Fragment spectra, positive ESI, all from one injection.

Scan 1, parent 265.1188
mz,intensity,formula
95.0495,43,C6H7O+ loss of C7H10N2O3
105.0703,67,C8H9+ loss of C5H8N2O4
111.0443,100,C6H7O2+ loss of C7H10N2O2
119.0857,59,C9H11+ loss of C4H6N2O4
131.0856,42,C10H11+ loss of C3H6N2O4
147.0805,77,C10H11O+ loss of C3H6N2O3
159.0805,53,C11H11O+ loss of C2H6N2O3
159.1163,44,C12H15+ loss of CH2N2O4
175.0754,67,C11H11O2+ loss of C2H6N2O2
193.0861,91,C11H13O3+ loss of C2H4N2O
Annotation: Likely Phenylacetylglutamine, NC(=O)CCC(NC(=O)Cc1ccccc1)C(=O)O (C13H16N2O4, [M+H]+). Likely class: Carboxylic acids and derivatives. This scan alone may not settle the call. RT 2.8 min.
Candidates for C13H16N2O4 [M+H]+, with the chance of each: 0.72 Phenylacetylglutamine, NC(=O)CCC(NC(=O)Cc1ccccc1)C(=O)O; 0.28 none of these

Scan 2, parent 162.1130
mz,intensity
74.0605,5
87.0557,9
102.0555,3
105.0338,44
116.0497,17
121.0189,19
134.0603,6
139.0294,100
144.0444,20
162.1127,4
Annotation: Ion formula probably C7H16NO3+. RT 2.8 min.

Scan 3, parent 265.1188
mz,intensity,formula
95.0495,48,C6H7O+ loss of C7H10N2O3
105.0702,72,C8H9+ loss of C5H8N2O4
111.0443,99,C6H7O2+ loss of C7H10N2O2
119.0857,58,C9H11+ loss of C4H6N2O4
133.0649,52,C9H9O+ loss of C4H8N2O3
145.1013,44,C11H13+ loss of C2H4N2O4
147.0805,67,C10H11O+ loss of C3H6N2O3
159.1167,43,C12H15+ loss of CH2N2O4
175.0755,71,C11H11O2+ loss of C2H6N2O2
193.0859,100,C11H13O3+ loss of C2H4N2O
Annotation: Ion formula C13H17N2O4+; adduct and structure open. This scan alone may not settle the call. RT 2.8 min.

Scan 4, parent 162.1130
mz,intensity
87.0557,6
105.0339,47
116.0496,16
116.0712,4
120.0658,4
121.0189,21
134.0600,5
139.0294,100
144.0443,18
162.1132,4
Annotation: Ion formula probably C7H16NO3+. RT 2.8 min.

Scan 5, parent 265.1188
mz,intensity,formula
95.0496,40,C6H7O+ loss of C7H10N2O3
105.0701,68,C8H9+ loss of C5H8N2O4
111.0443,84,C6H7O2+ loss of C7H10N2O2
119.0856,51,C9H11+ loss of C4H6N2O4
133.0648,38,C9H9O+ loss of C4H8N2O3
147.0805,67,C10H11O+ loss of C3H6N2O3
159.0803,50,C11H11O+ loss of C2H6N2O3
159.1168,46,C12H15+ loss of CH2N2O4
175.0753,68,C11H11O2+ loss of C2H6N2O2
193.0859,100,C11H13O3+ loss of C2H4N2O
Annotation: Likely Phenylacetylglutamine, NC(=O)CCC(NC(=O)Cc1ccccc1)C(=O)O (C13H16N2O4, [M+H]+). This scan alone may not settle the call. RT 2.8 min.
Candidates for C13H16N2O4 [M+H]+, with the chance of each: 0.72 Phenylacetylglutamine, NC(=O)CCC(NC(=O)Cc1ccccc1)C(=O)O; 0.28 none of these

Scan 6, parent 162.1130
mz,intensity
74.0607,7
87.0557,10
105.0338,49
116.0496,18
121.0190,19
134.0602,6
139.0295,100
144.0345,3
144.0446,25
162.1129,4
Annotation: Ion formula probably C7H16NO3+. This ion alone may not settle the call. RT 2.8 min.

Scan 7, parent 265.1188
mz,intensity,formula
95.0495,41,C6H7O+ loss of C7H10N2O3
105.0703,57,C8H9+ loss of C5H8N2O4
111.0443,90,C6H7O2+ loss of C7H10N2O2
119.0858,46,C9H11+ loss of C4H6N2O4
131.0856,36,C10H11+ loss of C3H6N2O4
147.0805,55,C10H11O+ loss of C3H6N2O3
159.0805,46,C11H11O+ loss of C2H6N2O3
159.1167,44,C12H15+ loss of CH2N2O4
175.0754,65,C11H11O2+ loss of C2H6N2O2
193.0859,100,C11H13O3+ loss of C2H4N2O
Annotation: Likely Phenylacetylglutamine, NC(=O)CCC(NC(=O)Cc1ccccc1)C(=O)O (C13H16N2O4, [M+H]+). This scan alone may not settle the call. RT 2.8 min.
Candidates for C13H16N2O4 [M+H]+, with the chance of each: 0.72 Phenylacetylglutamine, NC(=O)CCC(NC(=O)Cc1ccccc1)C(=O)O; 0.28 none of these

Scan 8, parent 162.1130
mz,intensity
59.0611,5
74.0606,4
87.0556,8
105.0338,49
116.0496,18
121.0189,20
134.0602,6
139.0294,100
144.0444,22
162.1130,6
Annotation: Ion formula probably C7H16NO3+. RT 2.8 min.

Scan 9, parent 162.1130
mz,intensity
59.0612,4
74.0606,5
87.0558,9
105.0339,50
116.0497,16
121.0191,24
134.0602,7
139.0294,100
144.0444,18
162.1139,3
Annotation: Ion formula probably C7H16NO3+. RT 2.8 min.

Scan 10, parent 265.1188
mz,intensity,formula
95.0495,44,C6H7O+ loss of C7H10N2O3
105.0702,64,C8H9+ loss of C5H8N2O4
111.0443,100,C6H7O2+ loss of C7H10N2O2
119.0857,48,C9H11+ loss of C4H6N2O4
133.0650,44,C9H9O+ loss of C4H8N2O3
147.0805,62,C10H11O+ loss of C3H6N2O3
159.0805,57,C11H11O+ loss of C2H6N2O3
159.1168,45,C12H15+ loss of CH2N2O4
175.0753,66,C11H11O2+ loss of C2H6N2O2
193.0860,94,C11H13O3+ loss of C2H4N2O
Annotation: Likely Phenylacetylglutamine, NC(=O)CCC(NC(=O)Cc1ccccc1)C(=O)O (C13H16N2O4, [M+H]+). This scan alone may not settle the call. RT 2.8 min.
Candidates for C13H16N2O4 [M+H]+, with the chance of each: 0.72 Phenylacetylglutamine, NC(=O)CCC(NC(=O)Cc1ccccc1)C(=O)O; 0.28 none of these

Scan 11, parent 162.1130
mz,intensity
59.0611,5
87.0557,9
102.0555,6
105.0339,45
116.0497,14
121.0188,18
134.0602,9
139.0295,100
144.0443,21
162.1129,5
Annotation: Ion formula probably C7H16NO3+. RT 2.9 min.

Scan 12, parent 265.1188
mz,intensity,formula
105.0702,60,C8H9+ loss of C5H8N2O4
111.0443,95,C6H7O2+ loss of C7H10N2O2
119.0857,46,C9H11+ loss of C4H6N2O4
133.0648,37,C9H9O+ loss of C4H8N2O3
145.1012,40,C11H13+ loss of C2H4N2O4
147.0805,61,C10H11O+ loss of C3H6N2O3
159.0806,39,C11H11O+ loss of C2H6N2O3
159.1167,37,C12H15+ loss of CH2N2O4
175.0753,68,C11H11O2+ loss of C2H6N2O2
193.0860,100,C11H13O3+ loss of C2H4N2O
Annotation: Likely Phenylacetylglutamine, NC(=O)CCC(NC(=O)Cc1ccccc1)C(=O)O (C13H16N2O4, [M+H]+). Likely class: Carboxylic acids and derivatives. This scan alone may not settle the call. RT 2.9 min.
Candidates for C13H16N2O4 [M+H]+, with the chance of each: 0.72 Phenylacetylglutamine, NC(=O)CCC(NC(=O)Cc1ccccc1)C(=O)O; 0.28 none of these

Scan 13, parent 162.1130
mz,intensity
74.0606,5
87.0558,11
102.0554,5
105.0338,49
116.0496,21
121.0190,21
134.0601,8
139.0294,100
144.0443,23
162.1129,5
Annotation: Ion formula probably C7H16NO3+. This ion alone may not settle the call. RT 2.9 min.

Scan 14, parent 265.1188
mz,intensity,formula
95.0495,55,C6H7O+ loss of C7H10N2O3
105.0701,81,C8H9+ loss of C5H8N2O4
111.0443,100,C6H7O2+ loss of C7H10N2O2
119.0858,50,C9H11+ loss of C4H6N2O4
133.0649,43,C9H9O+ loss of C4H8N2O3
147.0807,68,C10H11O+ loss of C3H6N2O3
159.0803,50,C11H11O+ loss of C2H6N2O3
159.1169,39,C12H15+ loss of CH2N2O4
175.0754,75,C11H11O2+ loss of C2H6N2O2
193.0861,95,C11H13O3+ loss of C2H4N2O
Annotation: Likely Phenylacetylglutamine, NC(=O)CCC(NC(=O)Cc1ccccc1)C(=O)O (C13H16N2O4, [M+H]+). This scan alone may not settle the call. RT 2.9 min.
Candidates for C13H16N2O4 [M+H]+, with the chance of each: 0.72 Phenylacetylglutamine, NC(=O)CCC(NC(=O)Cc1ccccc1)C(=O)O; 0.28 none of these

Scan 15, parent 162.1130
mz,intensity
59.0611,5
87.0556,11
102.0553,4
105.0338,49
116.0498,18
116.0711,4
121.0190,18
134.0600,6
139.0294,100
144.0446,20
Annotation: Ion formula probably C7H16NO3+. RT 2.9 min.

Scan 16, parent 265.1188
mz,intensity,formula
95.0496,46,C6H7O+ loss of C7H10N2O3
105.0702,75,C8H9+ loss of C5H8N2O4
111.0443,89,C6H7O2+ loss of C7H10N2O2
119.0857,58,C9H11+ loss of C4H6N2O4
131.0859,54,C10H11+ loss of C3H6N2O4
147.0802,64,C10H11O+ loss of C3H6N2O3
159.0805,55,C11H11O+ loss of C2H6N2O3
159.1175,54,C12H15+ loss of CH2N2O4
175.0755,80,C11H11O2+ loss of C2H6N2O2
193.0859,100,C11H13O3+ loss of C2H4N2O
Annotation: Likely Phenylacetylglutamine, NC(=O)CCC(NC(=O)Cc1ccccc1)C(=O)O (C13H16N2O4, [M+H]+). Likely class: Carboxylic acids and derivatives. This scan alone may not settle the call. RT 2.9 min.
Candidates for C13H16N2O4 [M+H]+, with the chance of each: 0.72 Phenylacetylglutamine, NC(=O)CCC(NC(=O)Cc1ccccc1)C(=O)O; 0.28 none of these

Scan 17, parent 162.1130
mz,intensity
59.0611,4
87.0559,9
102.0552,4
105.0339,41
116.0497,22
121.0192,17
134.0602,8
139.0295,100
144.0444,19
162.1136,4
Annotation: Ion formula probably C7H16NO3+. RT 2.9 min.

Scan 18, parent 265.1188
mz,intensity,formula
91.0546,55,C7H7+ benzyl/tropylium
95.0495,46,C6H7O+ loss of C7H10N2O3
105.0701,71,C8H9+ loss of C5H8N2O4
111.0444,81,C6H7O2+ loss of C7H10N2O2
119.0857,44,C9H11+ loss of C4H6N2O4
130.0498,61,C5H8NO3+ (*C(CCC(N)=O)C(=O)O)
147.0804,52,C10H11O+ loss of C3H6N2O3
175.0750,52,C11H11O2+ loss of C2H6N2O2
193.0862,100,C11H13O3+ loss of C2H4N2O
207.0985,49,
Annotation: Likely Phenylacetylglutamine, NC(=O)CCC(NC(=O)Cc1ccccc1)C(=O)O (C13H16N2O4, [M+H]+). Likely class: Carboxylic acids and derivatives. This scan alone may not settle the call. RT 2.9 min.
Candidates for C13H16N2O4 [M+H]+, with the chance of each: 0.72 Phenylacetylglutamine, NC(=O)CCC(NC(=O)Cc1ccccc1)C(=O)O; 0.28 none of these

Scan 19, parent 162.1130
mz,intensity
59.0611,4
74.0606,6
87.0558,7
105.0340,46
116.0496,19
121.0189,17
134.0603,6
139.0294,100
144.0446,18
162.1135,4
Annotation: Ion formula probably C7H16NO3+. RT 2.9 min.

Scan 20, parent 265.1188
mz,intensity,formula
95.0495,40,C6H7O+ loss of C7H10N2O3
105.0700,57,C8H9+ loss of C5H8N2O4
111.0445,59,C6H7O2+ loss of C7H10N2O2
119.0857,41,C9H11+ loss of C4H6N2O4
130.0499,100,C5H8NO3+ loss of C8H9NO
147.0797,67,C10H11O+ loss of C3H6N2O3
175.0757,48,C11H11O2+ loss of C2H6N2O2
193.0862,91,C11H13O3+ loss of C2H4N2O
207.0999,97,
247.1329,61,
Annotation: Likely formula C13H16N2O4 ([M+H]+, ion C13H17N2O4+). RT 2.9 min.
Candidates for C13H16N2O4 [M+H]+, with the chance of each: 0.42 Phenylacetylglutamine, NC(=O)CCC(NC(=O)Cc1ccccc1)C(=O)O; 0.58 none of these

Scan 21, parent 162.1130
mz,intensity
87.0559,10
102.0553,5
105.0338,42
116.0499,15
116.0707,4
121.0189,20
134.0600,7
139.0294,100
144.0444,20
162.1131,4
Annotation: Ion formula probably C7H16NO3+. RT 2.9 min.

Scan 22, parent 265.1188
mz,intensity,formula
91.0547,45,C7H7+ loss of C6H10N2O4
93.0702,29,C7H9+ loss of C6H8N2O4
105.0701,37,C8H9+ loss of C5H8N2O4
111.0443,69,C6H7O2+ loss of C7H10N2O2
130.0499,57,C5H8NO3+ loss of C8H9NO
131.0856,47,C10H11+ loss of C3H6N2O4
145.1011,46,C11H13+ loss of C2H4N2O4
147.0804,37,C10H11O+ loss of C3H6N2O3
193.0857,49,C11H13O3+ loss of C2H4N2O
207.0995,100,
Annotation: Likely formula C13H16N2O4 ([M+H]+, ion C13H17N2O4+). RT 2.9 min.
Candidates for C13H16N2O4 [M+H]+, with the chance of each: 0.44 Phenylacetylglutamine, NC(=O)CCC(NC(=O)Cc1ccccc1)C(=O)O; 0.56 none of these

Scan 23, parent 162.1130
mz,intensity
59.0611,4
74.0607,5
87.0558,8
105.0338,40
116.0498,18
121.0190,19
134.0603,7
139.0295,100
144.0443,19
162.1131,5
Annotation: Ion formula probably C7H16NO3+. RT 2.9 min.

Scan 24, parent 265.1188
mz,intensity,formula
81.0705,34,C6H9+ loss of C7H8N2O4
91.0547,31,C7H7+ loss of C6H10N2O4
95.0496,27,C6H7O+ loss of C7H10N2O3
109.0652,33,C7H9O+ loss of C6H8N2O3
109.1018,27,C8H13+ loss of C5H4N2O4
111.0439,25,C6H7O2+ loss of C7H10N2O2
130.0499,38,C5H8NO3+ loss of C8H9NO
187.1120,25,
193.0856,29,C11H13O3+ loss of C2H4N2O
207.0992,100,
Annotation: Ion formula probably C13H17N2O4+. RT 2.9 min.

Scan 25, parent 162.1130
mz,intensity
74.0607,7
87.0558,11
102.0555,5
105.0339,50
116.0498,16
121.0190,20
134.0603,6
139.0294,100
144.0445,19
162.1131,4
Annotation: Ion formula probably C7H16NO3+. RT 2.9 min.

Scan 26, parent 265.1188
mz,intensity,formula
84.0448,26,C4H6NO+ loss of C9H11NO3
85.9436,18,
93.0702,21,C7H9+ loss of C6H8N2O4
95.0864,16,C7H11+ loss of C6H6N2O4
99.0446,22,C5H7O2+ loss of C8H10N2O2
107.0853,20,C8H11+ loss of C5H6N2O4
130.0498,31,C5H8NO3+ loss of C8H9NO
187.1119,16,
207.0993,100,
247.1308,16,
Annotation: Ion formula probably C13H17N2O4+. RT 2.9 min.

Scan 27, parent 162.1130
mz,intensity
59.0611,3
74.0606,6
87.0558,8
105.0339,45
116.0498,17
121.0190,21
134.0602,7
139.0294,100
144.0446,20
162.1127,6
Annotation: Ion formula probably C7H16NO3+. This ion alone may not settle the call. RT 2.9 min.

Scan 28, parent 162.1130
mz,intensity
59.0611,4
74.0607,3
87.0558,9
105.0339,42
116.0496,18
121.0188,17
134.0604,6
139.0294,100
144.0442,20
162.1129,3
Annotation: Ion formula probably C7H16NO3+. This ion alone may not settle the call. RT 2.9 min.

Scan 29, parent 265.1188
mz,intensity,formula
79.0546,22,C6H7+ loss of C7H10N2O4
91.0547,51,C7H7+ loss of C6H10N2O4
95.0499,23,C6H7O+ loss of C7H10N2O3
95.0860,22,C7H11+ loss of C6H6N2O4
109.0648,18,C7H9O+ loss of C6H8N2O3
130.0501,38,C5H8NO3+ loss of C8H9NO
150.0502,18,
207.0989,100,
217.9991,20,
247.1326,30,
Annotation: Ion formula C13H17N2O4+; adduct and structure open. This scan alone may not settle the call. RT 2.9 min.

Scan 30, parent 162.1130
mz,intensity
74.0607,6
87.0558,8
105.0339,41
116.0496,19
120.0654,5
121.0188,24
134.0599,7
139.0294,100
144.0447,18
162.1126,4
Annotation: Ion formula probably C7H16NO3+. RT 3.0 min.

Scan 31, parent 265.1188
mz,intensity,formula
79.0545,43,C6H7+ loss of C7H10N2O4
84.0451,44,C4H6NO+ loss of C9H11NO3
88.1254,40,
91.0547,67,C7H7+ loss of C6H10N2O4
93.0704,80,C7H9+ loss of C6H8N2O4
130.0503,80,C5H8NO3+ loss of C8H9NO
135.0805,47,C9H11O+ loss of C4H6N2O3
147.0812,48,C10H11O+ loss of C3H6N2O3
205.1225,47,
207.0997,100,
Annotation: Ion formula probably C13H17N2O4+. RT 3.0 min.

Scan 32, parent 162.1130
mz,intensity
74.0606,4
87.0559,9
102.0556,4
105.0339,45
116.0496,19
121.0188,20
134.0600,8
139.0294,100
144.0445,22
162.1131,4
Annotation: Ion formula probably C7H16NO3+. RT 3.0 min.

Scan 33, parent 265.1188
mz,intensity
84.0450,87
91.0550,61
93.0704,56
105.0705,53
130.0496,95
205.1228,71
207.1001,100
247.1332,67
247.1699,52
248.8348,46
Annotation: Ion formula C13H17N2O4+; adduct and structure open. RT 3.0 min.

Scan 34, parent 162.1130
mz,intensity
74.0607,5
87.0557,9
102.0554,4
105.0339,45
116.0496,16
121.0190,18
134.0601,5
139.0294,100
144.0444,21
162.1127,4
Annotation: Ion formula probably C7H16NO3+. RT 3.0 min.

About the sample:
Source given for the study: chemicals
Instrument: Q Exactive Plus
Study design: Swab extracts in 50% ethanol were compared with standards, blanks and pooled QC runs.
Method: positive mode, Q Exactive Plus
Material: skin swab extract
Extract: 50% ethanol
Treatment: carnitine spot, 10 uM
Title: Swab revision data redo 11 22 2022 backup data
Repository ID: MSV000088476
